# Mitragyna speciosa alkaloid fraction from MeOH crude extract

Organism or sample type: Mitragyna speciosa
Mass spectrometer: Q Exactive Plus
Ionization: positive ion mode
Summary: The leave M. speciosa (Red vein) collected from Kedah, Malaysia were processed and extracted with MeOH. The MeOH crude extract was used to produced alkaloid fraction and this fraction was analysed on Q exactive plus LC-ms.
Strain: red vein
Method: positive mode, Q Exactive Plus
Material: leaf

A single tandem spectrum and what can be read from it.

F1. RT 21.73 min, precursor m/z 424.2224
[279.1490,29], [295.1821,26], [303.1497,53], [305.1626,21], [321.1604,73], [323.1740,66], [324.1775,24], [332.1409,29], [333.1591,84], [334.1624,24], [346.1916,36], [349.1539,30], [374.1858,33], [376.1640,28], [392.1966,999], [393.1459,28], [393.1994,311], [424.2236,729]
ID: Tentative composition C24H30N3O4+.
Peak formulas, by exact mass: 303.1497 = C20H19N2O+; 321.1604 = C20H21N2O2+; 323.1740 = C20H23N2O2+; 333.1591 = C21H21N2O2+ (loss of C3H9NO2); 392.1966 = C23H26N3O3+ (loss of CH4O); 424.2236 = C24H30N3O4+ precursor
